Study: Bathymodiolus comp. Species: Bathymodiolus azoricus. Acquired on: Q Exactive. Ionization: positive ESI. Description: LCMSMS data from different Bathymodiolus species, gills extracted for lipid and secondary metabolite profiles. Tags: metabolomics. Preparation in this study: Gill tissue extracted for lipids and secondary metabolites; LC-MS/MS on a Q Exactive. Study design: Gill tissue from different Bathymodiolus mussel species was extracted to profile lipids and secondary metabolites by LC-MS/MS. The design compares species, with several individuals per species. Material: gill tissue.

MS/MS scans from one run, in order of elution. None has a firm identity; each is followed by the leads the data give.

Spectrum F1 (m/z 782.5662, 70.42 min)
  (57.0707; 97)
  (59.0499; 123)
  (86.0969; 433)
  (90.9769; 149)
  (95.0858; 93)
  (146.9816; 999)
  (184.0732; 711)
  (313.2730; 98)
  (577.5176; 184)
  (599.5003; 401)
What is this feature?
Ion C42H82NNaO8P+, likely [M+Na]+ of C42H82NO8P; structure open. Class: Glycerophospholipids. Confidence 0.71.
Assigned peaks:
  577.5176: C35H70NaO4+
  146.9816: C2H5NaO4P+
  95.0858: C7H11+
  86.0969: C5H12N+
  59.0499: C3H7O+
  57.0707: C4H9+

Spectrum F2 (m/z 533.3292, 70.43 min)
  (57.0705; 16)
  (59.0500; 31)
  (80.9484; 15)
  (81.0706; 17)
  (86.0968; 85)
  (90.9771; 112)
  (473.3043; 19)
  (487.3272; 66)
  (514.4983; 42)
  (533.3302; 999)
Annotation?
Fragments with one fitting formula: 86.0968 C5H12N+, 81.0706 C6H9+, 57.0705 C4H9+. No formula scored well. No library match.

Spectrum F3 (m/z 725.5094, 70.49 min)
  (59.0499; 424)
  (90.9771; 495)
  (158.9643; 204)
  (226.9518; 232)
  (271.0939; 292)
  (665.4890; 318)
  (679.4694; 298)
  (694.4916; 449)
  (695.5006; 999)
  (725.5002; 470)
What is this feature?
Mass differences fit CH2O to 695.5006, C2H6O to 679.4694, C2H4O2 to 665.4890. Fragments with one fitting formula: 59.0499 C3H7O+. No formula scored well. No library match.

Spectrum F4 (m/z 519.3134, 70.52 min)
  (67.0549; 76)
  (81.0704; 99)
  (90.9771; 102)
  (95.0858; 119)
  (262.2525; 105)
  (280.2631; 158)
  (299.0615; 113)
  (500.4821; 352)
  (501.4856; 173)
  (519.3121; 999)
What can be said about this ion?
Fragments with one fitting formula: 95.0858 C7H11+, 81.0704 C6H9+, 67.0549 C5H7+. No formula scored well. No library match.

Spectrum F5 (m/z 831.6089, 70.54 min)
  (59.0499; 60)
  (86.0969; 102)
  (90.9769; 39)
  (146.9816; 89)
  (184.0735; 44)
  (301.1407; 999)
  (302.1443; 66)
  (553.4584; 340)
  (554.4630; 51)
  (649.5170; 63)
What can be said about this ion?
Fragments with one fitting formula: 86.0969 C5H12N+, 59.0499 C3H7O+. No formula scored well. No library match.

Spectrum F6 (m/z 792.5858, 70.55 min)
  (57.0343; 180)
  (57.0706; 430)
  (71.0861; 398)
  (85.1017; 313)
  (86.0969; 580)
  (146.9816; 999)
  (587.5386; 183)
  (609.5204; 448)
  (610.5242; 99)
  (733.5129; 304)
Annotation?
Mass differences fit C3H9N to 733.5129. Fragments with one fitting formula: 86.0969 C5H12N+, 85.1017 C6H13+, 71.0861 C5H11+, 57.0706 C4H9+, 57.0343 C3H5O+. No formula scored well. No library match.

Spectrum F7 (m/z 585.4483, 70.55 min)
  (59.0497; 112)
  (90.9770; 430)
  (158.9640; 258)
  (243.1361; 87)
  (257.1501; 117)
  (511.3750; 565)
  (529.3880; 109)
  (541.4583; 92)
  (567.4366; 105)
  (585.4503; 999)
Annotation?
Best ion formula, uncertain: C35H62NaO5+. This spectrum alone may not be enough to confirm it.

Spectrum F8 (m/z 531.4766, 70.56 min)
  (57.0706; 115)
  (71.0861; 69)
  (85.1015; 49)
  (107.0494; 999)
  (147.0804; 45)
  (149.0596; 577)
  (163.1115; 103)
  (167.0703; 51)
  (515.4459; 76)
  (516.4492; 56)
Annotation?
Likely Irganox 1076, CCCCCCCCCCCCCCCCCCOC(=O)CCc1cc(C(C)(C)C)c(O)c(C(C)(C)C)c1 or a close isomer (C35H62O3, [M+H]+). Class: Fatty Acyls. Confidence 0.76.
Possible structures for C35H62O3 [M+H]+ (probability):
  Irganox 1076, CCCCCCCCCCCCCCCCCCOC(=O)CCc1cc(C(C)(C)C)c(O)c(C(C)(C)C)c1 (0.76)
  octadecyl 3-[3,5-di(butan-2-yl)-4-hydroxyphenyl]propanoate, CCCCCCCCCCCCCCCCCCOC(=O)CCc1cc(C(C)CC)c(O)c(C(C)CC)c1 (0.04)
  other (0.20)
Assigned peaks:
  515.4459: C34H59O3+ (loss of CH4)
  167.0703: C9H11O3+
  163.1115: C11H15O+
  149.0596: C9H9O2+
  147.0804: C10H11O+
  107.0494: C7H7O+
  85.1015: C6H13+
  71.0861: C5H11+
  57.0706: C4H9+

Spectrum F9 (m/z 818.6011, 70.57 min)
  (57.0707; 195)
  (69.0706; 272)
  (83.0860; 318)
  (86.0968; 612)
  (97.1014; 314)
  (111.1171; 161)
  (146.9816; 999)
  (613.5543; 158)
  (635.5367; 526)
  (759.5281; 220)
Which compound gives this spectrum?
Likely the lipid PC O-38:4 (C46H86NO7P, [M+Na]+). Confidence 0.79.
Assigned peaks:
  613.5543: C39H74NaO3+
  146.9816: C2H5NaO4P+
  111.1171: C8H15+
  97.1014: C7H13+
  86.0968: C5H12N+
  83.0860: C6H11+
  69.0706: C5H9+
  57.0707: C4H9+

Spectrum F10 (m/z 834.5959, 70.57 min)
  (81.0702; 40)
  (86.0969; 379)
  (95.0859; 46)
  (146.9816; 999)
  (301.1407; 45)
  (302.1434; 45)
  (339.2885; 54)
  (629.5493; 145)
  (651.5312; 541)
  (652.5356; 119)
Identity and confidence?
Ion C46H86NNaO8P+, likely [M+Na]+ of C46H86NO8P; structure open. Class: Glycerophospholipids. Confidence 0.80.
Assigned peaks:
  629.5493: C39H74NaO4+
  339.2885: C19H40NaO3+
  146.9816: C2H5NaO4P+
  95.0859: C7H11+
  86.0969: C5H12N+
  81.0702: C6H9+

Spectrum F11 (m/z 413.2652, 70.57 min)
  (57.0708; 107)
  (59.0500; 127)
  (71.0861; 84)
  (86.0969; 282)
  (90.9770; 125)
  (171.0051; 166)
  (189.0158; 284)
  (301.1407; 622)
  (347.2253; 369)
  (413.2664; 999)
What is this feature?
Fragments with one fitting formula: 86.0969 C5H12N+, 71.0861 C5H11+. No formula scored well. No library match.

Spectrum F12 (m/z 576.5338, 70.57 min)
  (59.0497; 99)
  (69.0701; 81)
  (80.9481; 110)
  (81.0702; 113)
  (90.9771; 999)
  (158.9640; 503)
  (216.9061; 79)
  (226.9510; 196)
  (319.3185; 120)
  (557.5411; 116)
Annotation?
Fragments with one fitting formula: 81.0702 C6H9+, 69.0701 C5H9+, 59.0497 C3H7O+. No formula scored well. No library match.

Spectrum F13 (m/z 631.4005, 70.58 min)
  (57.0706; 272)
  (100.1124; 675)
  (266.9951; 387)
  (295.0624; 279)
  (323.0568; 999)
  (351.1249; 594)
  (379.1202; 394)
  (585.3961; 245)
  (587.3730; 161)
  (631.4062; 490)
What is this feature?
Mass differences fit CH2O2 to 585.3961. Fragments with one fitting formula: 100.1124 C6H14N+, 57.0706 C4H9+. No formula scored well. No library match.

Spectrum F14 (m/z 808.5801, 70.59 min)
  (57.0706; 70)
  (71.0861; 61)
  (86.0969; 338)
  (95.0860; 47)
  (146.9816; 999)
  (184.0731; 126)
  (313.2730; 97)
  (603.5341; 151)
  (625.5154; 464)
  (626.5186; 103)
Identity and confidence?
Ion C44H84NNaO8P+, likely [M+Na]+ of C44H84NO8P; structure open. Class: Glycerophospholipids. Confidence 0.81.
Assigned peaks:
  146.9816: C2H5NaO4P+
  95.0860: C7H11+
  86.0969: C5H12N+
  71.0861: C5H11+
  57.0706: C4H9+

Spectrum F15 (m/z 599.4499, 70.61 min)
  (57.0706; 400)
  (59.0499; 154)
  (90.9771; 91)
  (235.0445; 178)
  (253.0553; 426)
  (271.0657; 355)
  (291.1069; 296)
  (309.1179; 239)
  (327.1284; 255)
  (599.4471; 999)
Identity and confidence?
Fragments with one fitting formula: 59.0499 C3H7O+, 57.0706 C4H9+. No formula scored well. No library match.

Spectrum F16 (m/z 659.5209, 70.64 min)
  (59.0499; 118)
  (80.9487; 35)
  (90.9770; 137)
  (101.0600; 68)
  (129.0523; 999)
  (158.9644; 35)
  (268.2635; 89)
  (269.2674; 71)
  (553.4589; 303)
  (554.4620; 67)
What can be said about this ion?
Best ion formula, uncertain: C39H72NaO6+.
Assigned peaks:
  553.4589: C35H62NaO3+
  129.0523: C4H10NaO3+
  101.0600: C5H9O2+
  59.0499: C3H7O+

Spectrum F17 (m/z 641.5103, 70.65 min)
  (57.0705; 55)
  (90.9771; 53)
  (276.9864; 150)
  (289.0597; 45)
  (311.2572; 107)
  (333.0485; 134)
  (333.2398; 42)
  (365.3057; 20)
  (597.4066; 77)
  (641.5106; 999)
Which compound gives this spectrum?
Best ion formula, uncertain: C39H70NaO5+. A better scan would help confirm this.

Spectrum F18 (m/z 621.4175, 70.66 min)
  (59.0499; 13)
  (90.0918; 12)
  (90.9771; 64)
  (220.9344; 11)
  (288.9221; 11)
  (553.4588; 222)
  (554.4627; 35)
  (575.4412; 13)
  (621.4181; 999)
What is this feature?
Fragments with one fitting formula: 90.0918 C4H12NO+, 59.0499 C3H7O+. No formula scored well. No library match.

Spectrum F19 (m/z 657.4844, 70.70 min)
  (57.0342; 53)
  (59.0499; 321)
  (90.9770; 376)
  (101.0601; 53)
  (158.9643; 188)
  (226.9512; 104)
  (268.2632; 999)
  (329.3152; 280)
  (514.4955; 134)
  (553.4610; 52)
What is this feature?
Best ion formula, uncertain: C39H70KO5+. Another ion of the same compound would help confirm this. Some main peaks are unassigned, so the spectrum may be mixed.

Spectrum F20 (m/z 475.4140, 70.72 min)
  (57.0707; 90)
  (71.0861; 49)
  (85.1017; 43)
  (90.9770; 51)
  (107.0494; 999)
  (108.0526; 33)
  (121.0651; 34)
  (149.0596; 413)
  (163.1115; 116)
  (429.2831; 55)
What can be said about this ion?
Tentatively octadecyl 3-(3-tert-butyl-4-hydroxyphenyl)propanoate, CCCCCCCCCCCCCCCCCCOC(=O)CCc1ccc(O)c(C(C)(C)C)c1 or a related isomer (C31H54O3, [M+H]+). Class: Fatty Acyls. Confidence 0.51.
Possible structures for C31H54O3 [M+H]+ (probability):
  octadecyl 3-(3-tert-butyl-4-hydroxyphenyl)propanoate, CCCCCCCCCCCCCCCCCCOC(=O)CCc1ccc(O)c(C(C)(C)C)c1 (0.17)
  tetradecyl 3-(3,5-ditert-butyl-4-hydroxyphenyl)propanoate, CCCCCCCCCCCCCCOC(=O)CCc1cc(C(C)(C)C)c(O)c(C(C)(C)C)c1 (0.05)
  other (0.78)
Assigned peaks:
  163.1115: C11H15O+
  149.0596: C9H9O2+
  107.0494: C7H7O+
  85.1017: C6H13+
  71.0861: C5H11+
  57.0707: C4H9+

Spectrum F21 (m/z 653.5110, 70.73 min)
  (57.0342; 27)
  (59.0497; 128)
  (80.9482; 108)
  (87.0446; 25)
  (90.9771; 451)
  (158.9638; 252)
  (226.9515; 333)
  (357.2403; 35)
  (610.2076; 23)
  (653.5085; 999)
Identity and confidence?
Likely inorganic or metal-containing ion. Confidence 0.80.

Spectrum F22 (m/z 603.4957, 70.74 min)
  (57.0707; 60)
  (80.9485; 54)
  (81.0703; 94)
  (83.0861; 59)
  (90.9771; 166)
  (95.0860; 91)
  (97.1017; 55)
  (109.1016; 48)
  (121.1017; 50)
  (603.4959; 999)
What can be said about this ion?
Fragments with one fitting formula: 121.1017 C9H13+, 109.1016 C8H13+, 97.1017 C7H13+, 95.0860 C7H11+, 83.0861 C6H11+, 81.0703 C6H9+. No formula scored well. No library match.

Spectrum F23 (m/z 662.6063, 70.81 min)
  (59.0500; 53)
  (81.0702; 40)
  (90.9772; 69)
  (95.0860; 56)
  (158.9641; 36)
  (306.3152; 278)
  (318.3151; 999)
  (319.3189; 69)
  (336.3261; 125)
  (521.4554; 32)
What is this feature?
Ion formula C42H80NO4+; adduct and structure open.

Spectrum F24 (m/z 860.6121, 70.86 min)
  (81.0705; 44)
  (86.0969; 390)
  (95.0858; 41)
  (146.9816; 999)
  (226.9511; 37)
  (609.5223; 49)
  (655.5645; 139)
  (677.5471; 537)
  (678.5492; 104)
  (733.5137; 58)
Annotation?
Best ion formula, uncertain: C48H88NNaO8P+. Confidence 0.61.
Assigned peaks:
  733.5137: C41H75NaO7P+
  655.5645: C41H76NaO4+
  146.9816: C2H5NaO4P+
  95.0858: C7H11+
  86.0969: C5H12N+
  81.0705: C6H9+

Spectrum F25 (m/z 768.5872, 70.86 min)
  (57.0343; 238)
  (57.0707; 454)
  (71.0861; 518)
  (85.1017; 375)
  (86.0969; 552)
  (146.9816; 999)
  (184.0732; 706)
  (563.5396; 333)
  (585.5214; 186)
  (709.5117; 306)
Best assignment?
Best ion formula, uncertain: C42H84NNaO7P+. Class: Glycerophospholipids. Confidence 0.85.
Assigned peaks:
  585.5214: C37H70NaO3+
  146.9816: C2H5NaO4P+
  86.0969: C5H12N+
  85.1017: C6H13+
  71.0861: C5H11+
  57.0707: C4H9+
  57.0343: C3H5O+

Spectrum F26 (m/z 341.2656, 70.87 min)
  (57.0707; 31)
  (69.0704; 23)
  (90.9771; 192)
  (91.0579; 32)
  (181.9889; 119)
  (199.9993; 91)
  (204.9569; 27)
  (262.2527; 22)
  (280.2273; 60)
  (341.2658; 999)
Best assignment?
Fragments with one fitting formula: 69.0704 C5H9+, 57.0707 C4H9+. No formula scored well. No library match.

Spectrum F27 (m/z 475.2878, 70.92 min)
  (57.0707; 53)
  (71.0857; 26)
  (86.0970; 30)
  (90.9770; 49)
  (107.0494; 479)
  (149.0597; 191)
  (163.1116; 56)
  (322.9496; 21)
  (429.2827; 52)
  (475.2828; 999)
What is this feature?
Mass differences fit CH2O2 to 429.2827. Fragments with one fitting formula: 107.0494 C7H7O+, 86.0970 C5H12N+, 71.0857 C5H11+. No formula scored well. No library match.

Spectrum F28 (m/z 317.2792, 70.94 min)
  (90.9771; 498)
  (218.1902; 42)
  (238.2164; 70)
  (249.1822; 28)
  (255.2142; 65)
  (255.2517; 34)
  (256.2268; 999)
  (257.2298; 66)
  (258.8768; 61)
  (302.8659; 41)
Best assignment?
Best ion formula, uncertain: C17H37N2O3+.

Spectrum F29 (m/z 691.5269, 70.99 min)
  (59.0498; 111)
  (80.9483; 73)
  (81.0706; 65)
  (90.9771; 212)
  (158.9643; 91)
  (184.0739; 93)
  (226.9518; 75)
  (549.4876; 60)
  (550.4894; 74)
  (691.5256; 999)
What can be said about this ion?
Fragments with one fitting formula: 81.0706 C6H9+, 59.0498 C3H7O+. No formula scored well. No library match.

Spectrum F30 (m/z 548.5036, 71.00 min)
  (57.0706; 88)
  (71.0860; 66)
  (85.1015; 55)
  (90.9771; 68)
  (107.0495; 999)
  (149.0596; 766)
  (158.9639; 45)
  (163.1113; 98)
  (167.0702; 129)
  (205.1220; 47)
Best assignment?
Likely Irganox 1076, CCCCCCCCCCCCCCCCCCOC(=O)CCc1cc(C(C)(C)C)c(O)c(C(C)(C)C)c1 or a close isomer (C35H62O3, [M+NH4]+). Class: Fatty Acyls. Confidence 0.83.
Possible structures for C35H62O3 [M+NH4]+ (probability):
  Irganox 1076, CCCCCCCCCCCCCCCCCCOC(=O)CCc1cc(C(C)(C)C)c(O)c(C(C)(C)C)c1 (0.83)
  other (0.17)
Assigned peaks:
  205.1220: C13H17O2+
  167.0702: C9H11O3+
  163.1113: C11H15O+
  149.0596: C9H9O2+
  107.0495: C7H7O+
  85.1015: C6H13+
  71.0860: C5H11+
  57.0706: C4H9+

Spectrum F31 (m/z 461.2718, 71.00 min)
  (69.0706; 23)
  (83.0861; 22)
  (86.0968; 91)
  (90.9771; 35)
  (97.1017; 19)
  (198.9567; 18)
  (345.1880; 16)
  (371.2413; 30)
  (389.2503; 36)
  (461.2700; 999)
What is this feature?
Fragments with one fitting formula: 97.1017 C7H13+, 86.0968 C5H12N+, 83.0861 C6H11+, 69.0706 C5H9+. No formula scored well. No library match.

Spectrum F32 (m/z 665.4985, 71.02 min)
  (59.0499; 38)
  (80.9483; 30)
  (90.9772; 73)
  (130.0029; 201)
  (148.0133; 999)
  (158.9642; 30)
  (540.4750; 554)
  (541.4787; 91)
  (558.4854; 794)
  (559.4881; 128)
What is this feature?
Tentatively CCCCCCCCCC=CCCC=CC(O)C(COP(=O)(O)CCN)NC(=O)CCCCCCCCCCCCCCC or a related isomer (C36H71N2O5P, [M+Na]+). Another ion of the same compound would help confirm this. Confidence 0.50.
Assigned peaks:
  540.4750: C34H63NNaO2+
  148.0133: C2H8NNaO3P+

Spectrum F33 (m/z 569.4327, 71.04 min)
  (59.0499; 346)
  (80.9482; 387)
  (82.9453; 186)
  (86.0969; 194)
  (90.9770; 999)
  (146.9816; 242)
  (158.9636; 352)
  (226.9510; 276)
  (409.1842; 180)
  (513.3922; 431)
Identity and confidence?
Fragments with one fitting formula: 86.0969 C5H12N+, 59.0499 C3H7O+. No formula scored well. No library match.

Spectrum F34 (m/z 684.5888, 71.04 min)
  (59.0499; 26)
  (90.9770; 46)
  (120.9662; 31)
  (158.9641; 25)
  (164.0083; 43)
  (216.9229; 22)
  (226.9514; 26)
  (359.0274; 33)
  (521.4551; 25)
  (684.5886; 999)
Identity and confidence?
Fragments with one fitting formula: 59.0499 C3H7O+. No formula scored well. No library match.
